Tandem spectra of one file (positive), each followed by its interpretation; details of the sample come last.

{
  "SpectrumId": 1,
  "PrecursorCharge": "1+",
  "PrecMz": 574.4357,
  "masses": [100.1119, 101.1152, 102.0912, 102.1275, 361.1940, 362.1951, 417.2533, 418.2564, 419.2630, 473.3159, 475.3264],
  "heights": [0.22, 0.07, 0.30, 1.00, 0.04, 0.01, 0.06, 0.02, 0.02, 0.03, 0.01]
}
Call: Low-mass fragments fit 102.1275 C6H16N+, 102.0912 C5H12NO+, 100.1119 C6H14N+. Tentative formulas, best first: C35H61NO3P+ 0.18. Elutes at 39.2 min.

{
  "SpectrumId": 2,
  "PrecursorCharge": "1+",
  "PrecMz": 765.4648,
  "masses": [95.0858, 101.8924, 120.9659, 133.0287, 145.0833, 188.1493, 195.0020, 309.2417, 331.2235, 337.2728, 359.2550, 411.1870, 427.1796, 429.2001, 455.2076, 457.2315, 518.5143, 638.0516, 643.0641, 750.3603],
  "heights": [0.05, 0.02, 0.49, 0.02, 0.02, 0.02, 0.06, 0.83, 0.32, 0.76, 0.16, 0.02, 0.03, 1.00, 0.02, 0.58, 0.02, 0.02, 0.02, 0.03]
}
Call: Best ion formula, uncertain: C40H71NaO10P+. Elutes at 38.6 min.
Peak assignments: 457.2315 C21H39NaO7P+; 429.2001 C19H35NaO7P+; 359.2550 C21H36NaO3+; 337.2728 C21H37O3+; 331.2235 C19H32NaO3+; 309.2417 C19H33O3+; 195.0020 C3H9NaO6P+; 95.0858 C7H11+

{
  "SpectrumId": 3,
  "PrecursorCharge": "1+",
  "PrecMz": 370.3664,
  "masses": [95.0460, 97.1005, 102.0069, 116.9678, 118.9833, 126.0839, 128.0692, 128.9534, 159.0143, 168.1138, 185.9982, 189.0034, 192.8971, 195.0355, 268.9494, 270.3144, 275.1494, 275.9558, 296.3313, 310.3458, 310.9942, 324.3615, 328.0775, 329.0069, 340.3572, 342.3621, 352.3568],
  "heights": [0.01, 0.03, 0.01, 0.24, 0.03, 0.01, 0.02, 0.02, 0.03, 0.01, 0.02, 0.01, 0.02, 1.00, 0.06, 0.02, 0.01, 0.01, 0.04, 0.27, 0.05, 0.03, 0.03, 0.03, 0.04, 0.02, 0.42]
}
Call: Best ion formula, uncertain: C23H48NO2+. A better scan would help confirm this. Elutes at 38.9 min.

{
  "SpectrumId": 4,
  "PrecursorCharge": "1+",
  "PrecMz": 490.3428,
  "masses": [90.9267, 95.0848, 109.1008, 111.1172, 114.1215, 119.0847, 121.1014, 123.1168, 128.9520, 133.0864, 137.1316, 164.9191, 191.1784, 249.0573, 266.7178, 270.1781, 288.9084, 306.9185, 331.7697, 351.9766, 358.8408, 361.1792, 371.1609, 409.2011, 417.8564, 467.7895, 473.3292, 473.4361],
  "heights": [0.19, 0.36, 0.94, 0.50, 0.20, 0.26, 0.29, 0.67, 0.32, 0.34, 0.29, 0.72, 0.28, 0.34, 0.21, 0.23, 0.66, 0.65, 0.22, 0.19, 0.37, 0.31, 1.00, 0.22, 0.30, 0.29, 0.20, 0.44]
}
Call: Low-mass fragments fit 137.1316 C10H17+, 133.0864 C6H13O3+, 123.1168 C9H15+, 121.1014 C9H13+, 119.0847 C9H11+, 111.1172 C8H15+, 109.1008 C8H13+, 95.0848 C7H11+. Elutes at 39.2 min.

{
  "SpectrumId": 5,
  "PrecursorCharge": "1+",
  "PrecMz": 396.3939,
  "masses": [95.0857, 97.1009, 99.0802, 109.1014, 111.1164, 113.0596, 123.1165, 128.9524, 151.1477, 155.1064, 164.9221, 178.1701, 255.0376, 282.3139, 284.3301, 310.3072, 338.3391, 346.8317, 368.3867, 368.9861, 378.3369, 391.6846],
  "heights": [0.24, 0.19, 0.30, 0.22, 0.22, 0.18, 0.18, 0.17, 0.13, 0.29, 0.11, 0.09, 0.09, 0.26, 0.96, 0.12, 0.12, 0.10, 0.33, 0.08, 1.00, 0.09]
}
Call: Low-mass fragments fit 155.1064 C9H15O2+, 151.1477 C11H19+, 123.1165 C9H15+, 113.0596 C6H9O2+, 111.1164 C8H15+, 109.1014 C8H13+, 97.1009 C7H13+, 95.0857 C7H11+. Elutes at 39.7 min.

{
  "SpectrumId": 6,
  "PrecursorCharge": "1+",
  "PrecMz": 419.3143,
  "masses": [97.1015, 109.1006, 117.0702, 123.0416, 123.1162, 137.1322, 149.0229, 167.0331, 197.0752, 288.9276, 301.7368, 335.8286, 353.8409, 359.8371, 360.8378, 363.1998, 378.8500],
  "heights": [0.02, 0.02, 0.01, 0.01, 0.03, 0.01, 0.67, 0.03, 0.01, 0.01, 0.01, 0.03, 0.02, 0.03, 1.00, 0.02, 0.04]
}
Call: Ion C26H43O4+, likely [M+H]+ of C26H42O4; structure open. Much of the strong signal is not assigned to this ion. Elutes at 39.9 min.

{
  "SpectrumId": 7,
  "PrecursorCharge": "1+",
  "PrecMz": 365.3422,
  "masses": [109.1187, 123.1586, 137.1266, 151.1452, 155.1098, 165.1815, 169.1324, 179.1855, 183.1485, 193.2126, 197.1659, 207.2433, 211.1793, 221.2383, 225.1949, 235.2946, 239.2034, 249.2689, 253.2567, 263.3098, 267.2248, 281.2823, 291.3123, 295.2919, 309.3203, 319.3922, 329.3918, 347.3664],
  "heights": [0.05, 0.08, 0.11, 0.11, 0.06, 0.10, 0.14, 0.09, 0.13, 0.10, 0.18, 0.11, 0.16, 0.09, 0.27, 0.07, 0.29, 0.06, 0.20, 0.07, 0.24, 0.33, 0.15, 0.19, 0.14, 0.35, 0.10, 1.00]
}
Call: The ion is C24H45O2+. A better scan would help confirm this. Much of the strong signal is not assigned to this ion. Elutes at 38.8 min.

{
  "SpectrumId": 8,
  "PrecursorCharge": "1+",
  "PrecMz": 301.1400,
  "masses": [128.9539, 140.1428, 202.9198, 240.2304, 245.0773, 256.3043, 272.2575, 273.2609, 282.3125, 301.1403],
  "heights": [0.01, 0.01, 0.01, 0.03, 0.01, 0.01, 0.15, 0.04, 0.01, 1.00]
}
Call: Best ion formula, uncertain: C16H22NaO4+. Elutes at 38.1 min.

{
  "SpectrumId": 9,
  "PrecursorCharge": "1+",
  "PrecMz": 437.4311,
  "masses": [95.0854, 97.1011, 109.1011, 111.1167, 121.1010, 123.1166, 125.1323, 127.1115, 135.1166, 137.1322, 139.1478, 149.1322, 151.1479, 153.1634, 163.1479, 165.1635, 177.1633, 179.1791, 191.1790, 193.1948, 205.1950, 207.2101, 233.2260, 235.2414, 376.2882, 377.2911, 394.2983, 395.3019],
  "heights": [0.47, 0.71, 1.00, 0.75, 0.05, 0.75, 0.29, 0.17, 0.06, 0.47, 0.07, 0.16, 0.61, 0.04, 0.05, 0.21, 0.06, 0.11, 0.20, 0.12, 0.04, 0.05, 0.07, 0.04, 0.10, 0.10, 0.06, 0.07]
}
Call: Ion C29H57O2+, likely [M+H]+ of C29H56O2; structure open. Confidence 0.86. Elutes at 40.0 min.
Peak assignments: 235.2414 C17H31+; 233.2260 C17H29+; 207.2101 C15H27+; 193.1948 C14H25+; 191.1790 C14H23+; 179.1791 C13H23+; 177.1633 C13H21+; 165.1635 C12H21+; 163.1479 C12H19+; 151.1479 C11H19+; 149.1322 C11H17+; 139.1478 C10H19+; 137.1322 C10H17+; 135.1166 C10H15+; 127.1115 C8H15O+; 125.1323 C9H17+; 123.1166 C9H15+; 121.1010 C9H13+; 111.1167 C8H15+; 109.1011 C8H13+; 97.1011 C7H13+; 95.0854 C7H11+

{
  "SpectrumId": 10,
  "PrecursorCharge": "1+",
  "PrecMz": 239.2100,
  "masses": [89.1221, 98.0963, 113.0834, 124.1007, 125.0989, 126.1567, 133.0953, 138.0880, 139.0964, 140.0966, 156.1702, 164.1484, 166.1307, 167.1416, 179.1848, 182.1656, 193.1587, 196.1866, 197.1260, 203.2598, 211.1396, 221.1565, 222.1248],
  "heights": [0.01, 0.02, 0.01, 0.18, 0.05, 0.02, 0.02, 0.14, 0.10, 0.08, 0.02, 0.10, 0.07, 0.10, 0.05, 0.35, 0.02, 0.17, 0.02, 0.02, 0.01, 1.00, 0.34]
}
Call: The ion is C14H27N2O+. A better scan would help confirm this. Much of the strong signal is not assigned to this ion. Elutes at 39.6 min.

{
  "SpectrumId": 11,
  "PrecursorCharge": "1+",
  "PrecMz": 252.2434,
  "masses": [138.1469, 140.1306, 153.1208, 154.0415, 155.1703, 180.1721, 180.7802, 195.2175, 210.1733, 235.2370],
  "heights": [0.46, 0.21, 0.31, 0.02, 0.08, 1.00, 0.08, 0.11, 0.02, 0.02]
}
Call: The ion is C15H30N3+. A better scan would help confirm this. Much of the strong signal is not assigned to this ion. Elutes at 39.6 min.

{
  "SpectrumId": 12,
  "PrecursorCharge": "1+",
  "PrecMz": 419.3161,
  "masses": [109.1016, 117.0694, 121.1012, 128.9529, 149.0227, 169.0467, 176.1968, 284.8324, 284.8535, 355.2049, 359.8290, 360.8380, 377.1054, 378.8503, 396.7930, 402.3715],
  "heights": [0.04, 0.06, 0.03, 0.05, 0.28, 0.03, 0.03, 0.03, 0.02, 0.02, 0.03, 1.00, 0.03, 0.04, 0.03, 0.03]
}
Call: The ion is C26H43O4+. A better scan would help confirm this. Much of the strong signal is not assigned to this ion. Elutes at 38.8 min.

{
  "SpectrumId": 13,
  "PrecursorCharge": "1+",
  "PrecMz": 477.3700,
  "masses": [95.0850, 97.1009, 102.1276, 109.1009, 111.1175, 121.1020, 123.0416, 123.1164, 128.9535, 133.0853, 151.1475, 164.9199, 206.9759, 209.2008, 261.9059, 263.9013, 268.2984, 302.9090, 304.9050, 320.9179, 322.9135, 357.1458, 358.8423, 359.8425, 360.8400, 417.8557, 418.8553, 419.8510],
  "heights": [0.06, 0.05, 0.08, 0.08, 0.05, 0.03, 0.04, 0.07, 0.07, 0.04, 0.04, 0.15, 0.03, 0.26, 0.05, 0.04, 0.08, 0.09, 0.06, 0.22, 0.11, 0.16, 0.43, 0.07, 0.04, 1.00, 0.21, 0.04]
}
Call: Low-mass fragments fit 123.1164 C9H15+, 111.1175 C8H15+, 109.1009 C8H13+, 102.1276 C6H16N+, 95.0850 C7H11+. Elutes at 39.7 min.

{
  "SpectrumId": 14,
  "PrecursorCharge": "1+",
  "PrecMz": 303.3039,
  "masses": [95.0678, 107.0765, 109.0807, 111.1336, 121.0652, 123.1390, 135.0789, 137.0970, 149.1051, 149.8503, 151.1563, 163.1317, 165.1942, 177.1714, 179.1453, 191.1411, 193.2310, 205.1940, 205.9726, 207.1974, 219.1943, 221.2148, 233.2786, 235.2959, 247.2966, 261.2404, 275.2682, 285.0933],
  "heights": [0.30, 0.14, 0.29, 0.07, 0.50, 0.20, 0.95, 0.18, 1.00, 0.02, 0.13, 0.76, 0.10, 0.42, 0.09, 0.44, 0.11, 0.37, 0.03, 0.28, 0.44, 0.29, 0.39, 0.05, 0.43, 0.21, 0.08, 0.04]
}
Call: The ion is C22H39+. A better scan would help confirm this. Much of the strong signal is not assigned to this ion. Elutes at 39.9 min.

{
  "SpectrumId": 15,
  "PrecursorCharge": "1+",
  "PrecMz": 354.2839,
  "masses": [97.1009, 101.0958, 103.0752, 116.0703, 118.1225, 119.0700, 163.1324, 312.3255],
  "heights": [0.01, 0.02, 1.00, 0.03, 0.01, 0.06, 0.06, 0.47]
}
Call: Best ion formula, uncertain: C17H40NO6+. Confidence 0.68. Elutes at 38.6 min.
Possible structures for C17H36O6 [M+NH4]+ (probability): CCCCOCCOCCOCOCCOCCOCCCC: 30%; none of these: 70%
Peak assignments: 163.1324 C8H19O3+; 119.0700 C5H11O3+; 103.0752 C5H11O2+

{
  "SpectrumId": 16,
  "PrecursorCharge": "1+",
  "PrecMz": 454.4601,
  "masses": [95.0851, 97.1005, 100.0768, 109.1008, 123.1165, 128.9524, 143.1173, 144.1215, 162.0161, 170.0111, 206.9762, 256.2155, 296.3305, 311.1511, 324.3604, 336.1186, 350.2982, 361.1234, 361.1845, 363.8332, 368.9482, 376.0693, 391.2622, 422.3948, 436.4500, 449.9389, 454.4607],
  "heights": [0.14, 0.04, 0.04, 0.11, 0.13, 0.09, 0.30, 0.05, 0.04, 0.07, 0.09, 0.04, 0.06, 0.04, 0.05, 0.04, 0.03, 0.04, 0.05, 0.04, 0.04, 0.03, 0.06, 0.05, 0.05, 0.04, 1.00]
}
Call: Best ion formula, uncertain: C29H60NO2+. Elutes at 40.0 min.

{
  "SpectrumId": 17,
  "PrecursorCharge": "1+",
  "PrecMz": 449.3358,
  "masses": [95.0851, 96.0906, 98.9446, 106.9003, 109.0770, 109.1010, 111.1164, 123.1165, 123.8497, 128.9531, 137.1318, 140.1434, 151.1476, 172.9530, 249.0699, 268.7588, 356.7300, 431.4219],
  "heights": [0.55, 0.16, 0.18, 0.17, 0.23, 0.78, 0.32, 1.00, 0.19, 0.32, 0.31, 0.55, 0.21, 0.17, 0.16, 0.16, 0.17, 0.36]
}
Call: Best ion formula, uncertain: C26H45N2O4+. Confidence 0.74. Elutes at 38.6 min.
Peak assignments: 151.1476 C11H19+; 140.1434 C9H18N+; 137.1318 C10H17+; 123.1165 C9H15+; 111.1164 C8H15+; 109.1010 C8H13+; 95.0851 C7H11+

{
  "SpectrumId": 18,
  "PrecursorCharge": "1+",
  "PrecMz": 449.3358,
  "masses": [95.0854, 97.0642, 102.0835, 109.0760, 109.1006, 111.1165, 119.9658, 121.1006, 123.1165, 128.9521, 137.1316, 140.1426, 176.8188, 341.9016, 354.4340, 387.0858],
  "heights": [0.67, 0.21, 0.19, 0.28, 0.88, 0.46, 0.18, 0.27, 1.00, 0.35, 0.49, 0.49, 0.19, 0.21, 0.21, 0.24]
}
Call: Best ion formula, uncertain: C26H45N2O4+. Confidence 0.74. Elutes at 39.7 min.
Peak assignments: 140.1426 C9H18N+; 137.1316 C10H17+; 123.1165 C9H15+; 121.1006 C9H13+; 111.1165 C8H15+; 109.1006 C8H13+; 109.0760 C6H9N2+; 97.0642 C6H9O+; 95.0854 C7H11+

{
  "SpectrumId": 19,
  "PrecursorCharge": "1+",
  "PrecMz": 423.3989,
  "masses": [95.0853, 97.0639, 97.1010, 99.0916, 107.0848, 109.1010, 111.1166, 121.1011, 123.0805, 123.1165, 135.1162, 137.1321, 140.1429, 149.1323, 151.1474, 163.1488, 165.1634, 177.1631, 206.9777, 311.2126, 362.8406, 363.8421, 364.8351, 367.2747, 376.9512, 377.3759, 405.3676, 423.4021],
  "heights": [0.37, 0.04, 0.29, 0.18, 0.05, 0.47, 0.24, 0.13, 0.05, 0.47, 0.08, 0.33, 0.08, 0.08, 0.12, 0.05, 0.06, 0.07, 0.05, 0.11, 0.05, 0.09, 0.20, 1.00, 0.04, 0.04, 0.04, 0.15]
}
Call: Low-mass fragments fit 165.1634 C12H21+, 151.1474 C11H19+, 149.1323 C11H17+, 140.1429 C9H18N+, 137.1321 C10H17+, 135.1162 C10H15+, 123.1165 C9H15+, 123.0805 C8H11O+, 121.1011 C9H13+, 111.1166 C8H15+, 109.1010 C8H13+, 107.0848 C8H11+, 99.0916 C5H11N2+, 97.1010 C7H13+, 95.0853 C7H11+. Elutes at 38.8 min.

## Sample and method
Organism or sample type: Homo sapiens
Mass spectrometer: LTQ Orbitrap Velos
Material: primary human airway epithelial cells
Extract: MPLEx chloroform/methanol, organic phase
Treatment: mock infection
Time: 48 h
Method: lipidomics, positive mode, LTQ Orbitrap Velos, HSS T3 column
Project: Primary human airway epithelial cells lipidome response to an icMERS coronavirus
Tags: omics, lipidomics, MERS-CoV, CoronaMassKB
